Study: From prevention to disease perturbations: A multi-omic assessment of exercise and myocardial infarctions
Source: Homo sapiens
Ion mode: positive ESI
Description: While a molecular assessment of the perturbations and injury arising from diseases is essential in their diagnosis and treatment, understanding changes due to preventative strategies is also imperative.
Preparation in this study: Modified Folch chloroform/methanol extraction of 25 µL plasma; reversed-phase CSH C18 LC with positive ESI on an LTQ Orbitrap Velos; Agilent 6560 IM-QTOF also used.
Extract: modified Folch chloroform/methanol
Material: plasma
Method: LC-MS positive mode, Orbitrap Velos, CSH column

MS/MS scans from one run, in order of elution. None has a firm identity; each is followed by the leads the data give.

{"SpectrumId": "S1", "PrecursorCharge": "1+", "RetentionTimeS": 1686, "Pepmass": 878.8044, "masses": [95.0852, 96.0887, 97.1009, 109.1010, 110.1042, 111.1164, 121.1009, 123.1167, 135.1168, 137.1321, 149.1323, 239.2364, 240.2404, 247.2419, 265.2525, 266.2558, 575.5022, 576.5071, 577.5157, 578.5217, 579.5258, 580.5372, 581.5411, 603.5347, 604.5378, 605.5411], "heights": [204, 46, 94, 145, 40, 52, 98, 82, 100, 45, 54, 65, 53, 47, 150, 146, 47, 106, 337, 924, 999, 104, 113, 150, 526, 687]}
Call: The ion is C55H106NO6+. The selected precursor is its M+2 isotope peak.

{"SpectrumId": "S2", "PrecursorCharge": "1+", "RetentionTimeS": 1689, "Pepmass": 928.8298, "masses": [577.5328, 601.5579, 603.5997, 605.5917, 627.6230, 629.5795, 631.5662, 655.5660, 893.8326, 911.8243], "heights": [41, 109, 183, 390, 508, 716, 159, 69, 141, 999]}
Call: The ion is C59H110NO6+.

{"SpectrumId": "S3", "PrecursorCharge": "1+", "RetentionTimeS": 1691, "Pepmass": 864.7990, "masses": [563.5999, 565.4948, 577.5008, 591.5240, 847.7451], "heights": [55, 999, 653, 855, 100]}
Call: Ion formula probably C54H106NO6+.

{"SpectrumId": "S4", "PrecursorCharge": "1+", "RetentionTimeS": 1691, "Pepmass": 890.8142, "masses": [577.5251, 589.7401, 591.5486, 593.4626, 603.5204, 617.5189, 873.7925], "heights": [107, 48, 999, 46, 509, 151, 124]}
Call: Ion formula probably C56H108NO6+.

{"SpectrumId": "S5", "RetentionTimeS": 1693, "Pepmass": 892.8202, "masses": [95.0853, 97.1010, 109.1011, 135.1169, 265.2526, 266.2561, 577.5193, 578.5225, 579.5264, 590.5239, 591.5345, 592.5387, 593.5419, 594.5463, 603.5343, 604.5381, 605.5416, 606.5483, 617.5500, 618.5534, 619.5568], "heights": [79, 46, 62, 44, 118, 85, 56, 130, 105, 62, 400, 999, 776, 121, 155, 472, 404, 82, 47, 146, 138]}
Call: Ion formula probably C56H108NO6+. The selected precursor is its M+2 isotope peak.

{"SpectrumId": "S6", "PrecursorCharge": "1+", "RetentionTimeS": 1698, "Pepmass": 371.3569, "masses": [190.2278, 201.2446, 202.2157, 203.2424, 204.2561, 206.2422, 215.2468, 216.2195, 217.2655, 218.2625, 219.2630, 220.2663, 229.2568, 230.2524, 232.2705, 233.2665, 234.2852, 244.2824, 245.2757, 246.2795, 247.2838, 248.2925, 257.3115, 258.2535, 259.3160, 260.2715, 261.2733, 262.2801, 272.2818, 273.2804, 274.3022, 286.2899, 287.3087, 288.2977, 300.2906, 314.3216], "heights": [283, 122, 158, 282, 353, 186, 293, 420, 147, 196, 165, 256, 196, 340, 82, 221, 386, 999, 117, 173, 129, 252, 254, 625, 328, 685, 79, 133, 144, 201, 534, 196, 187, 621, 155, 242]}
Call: Ion formula probably C27H45+. The selected precursor is its M+2 isotope peak.

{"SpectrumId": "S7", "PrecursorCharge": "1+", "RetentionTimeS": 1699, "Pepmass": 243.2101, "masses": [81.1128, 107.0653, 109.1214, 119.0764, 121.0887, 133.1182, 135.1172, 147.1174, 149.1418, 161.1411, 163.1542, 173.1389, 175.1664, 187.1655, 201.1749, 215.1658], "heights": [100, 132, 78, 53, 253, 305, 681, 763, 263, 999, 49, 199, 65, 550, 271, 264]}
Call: The ion is C18H27+. A better scan would help confirm this. Some main peaks are unassigned, so the spectrum may be mixed.

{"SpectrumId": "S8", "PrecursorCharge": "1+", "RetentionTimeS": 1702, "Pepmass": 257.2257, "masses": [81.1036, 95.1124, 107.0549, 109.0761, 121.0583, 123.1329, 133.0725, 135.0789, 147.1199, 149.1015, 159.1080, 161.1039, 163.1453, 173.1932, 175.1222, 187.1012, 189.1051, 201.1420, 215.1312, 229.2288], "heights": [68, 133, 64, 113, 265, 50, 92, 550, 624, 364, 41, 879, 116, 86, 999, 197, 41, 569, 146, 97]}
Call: The ion is C19H29+. A better scan would help confirm this. Some main peaks are unassigned, so the spectrum may be mixed.

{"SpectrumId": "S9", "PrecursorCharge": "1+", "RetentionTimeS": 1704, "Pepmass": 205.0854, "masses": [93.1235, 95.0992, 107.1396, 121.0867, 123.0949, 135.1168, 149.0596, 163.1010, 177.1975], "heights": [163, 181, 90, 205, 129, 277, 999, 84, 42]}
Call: Ion formula probably C12H13O3+. (p = 0.76).
Peak assignments: 149.0596 C9H9O2+

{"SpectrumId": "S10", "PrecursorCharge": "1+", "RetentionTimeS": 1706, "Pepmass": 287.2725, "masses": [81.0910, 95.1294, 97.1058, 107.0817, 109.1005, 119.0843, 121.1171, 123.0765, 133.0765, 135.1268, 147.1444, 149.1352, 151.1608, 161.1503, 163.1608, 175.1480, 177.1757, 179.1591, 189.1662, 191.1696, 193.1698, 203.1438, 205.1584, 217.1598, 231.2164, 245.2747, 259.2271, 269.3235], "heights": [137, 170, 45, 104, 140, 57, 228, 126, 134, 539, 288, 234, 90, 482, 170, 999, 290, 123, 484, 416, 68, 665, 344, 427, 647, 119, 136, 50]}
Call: Ion formula probably C21H35+. Some main peaks are unassigned, so the spectrum may be mixed.

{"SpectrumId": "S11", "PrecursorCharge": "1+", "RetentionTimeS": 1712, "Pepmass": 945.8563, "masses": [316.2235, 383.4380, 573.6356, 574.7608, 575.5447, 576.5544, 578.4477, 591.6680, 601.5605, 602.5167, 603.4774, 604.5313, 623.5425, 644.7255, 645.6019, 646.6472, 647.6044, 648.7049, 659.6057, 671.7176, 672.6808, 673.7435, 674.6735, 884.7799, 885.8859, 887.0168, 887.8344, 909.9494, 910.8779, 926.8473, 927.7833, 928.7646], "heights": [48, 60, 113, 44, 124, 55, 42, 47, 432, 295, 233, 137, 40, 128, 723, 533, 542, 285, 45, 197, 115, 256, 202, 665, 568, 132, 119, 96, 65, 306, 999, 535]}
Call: Ion formula probably C59H113N2O6+. This ion alone may not settle the call.

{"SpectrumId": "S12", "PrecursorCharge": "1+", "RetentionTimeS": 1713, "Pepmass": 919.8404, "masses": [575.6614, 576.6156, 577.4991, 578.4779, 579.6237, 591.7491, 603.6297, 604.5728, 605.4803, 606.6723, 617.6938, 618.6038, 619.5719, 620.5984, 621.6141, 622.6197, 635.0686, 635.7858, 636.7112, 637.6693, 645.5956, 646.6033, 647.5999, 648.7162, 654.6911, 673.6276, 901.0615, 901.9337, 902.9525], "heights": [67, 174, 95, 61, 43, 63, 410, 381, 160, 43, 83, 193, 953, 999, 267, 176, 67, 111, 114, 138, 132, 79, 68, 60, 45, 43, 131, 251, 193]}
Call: Ion formula probably C57H111N2O6+. A better scan would help confirm this.

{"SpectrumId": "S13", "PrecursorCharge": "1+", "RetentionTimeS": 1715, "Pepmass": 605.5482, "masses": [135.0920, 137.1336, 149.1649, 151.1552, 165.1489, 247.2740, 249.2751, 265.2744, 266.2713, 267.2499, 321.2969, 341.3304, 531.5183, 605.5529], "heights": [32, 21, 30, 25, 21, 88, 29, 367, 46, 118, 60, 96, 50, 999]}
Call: The ion is C39H73O4+. A better scan would help confirm this.

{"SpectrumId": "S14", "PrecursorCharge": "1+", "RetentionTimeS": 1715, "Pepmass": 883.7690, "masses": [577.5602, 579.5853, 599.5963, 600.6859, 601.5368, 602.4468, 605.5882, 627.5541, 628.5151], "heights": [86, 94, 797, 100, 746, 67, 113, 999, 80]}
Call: C55H104NaO6+; most likely C55H104O6 as [M+Na]+. No structure assigned. A better scan would help confirm this. (p = 0.92).
Peak assignments: 599.5963 C38H79O4+; 605.5882 C40H77O3+; 627.5541 C38H75O6+

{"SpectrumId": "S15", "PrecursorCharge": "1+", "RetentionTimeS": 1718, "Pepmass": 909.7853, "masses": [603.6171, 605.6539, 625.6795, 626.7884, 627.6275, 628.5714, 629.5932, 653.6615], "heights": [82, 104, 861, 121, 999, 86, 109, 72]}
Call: The ion is C57H106NaO6+. A better scan would help confirm this.
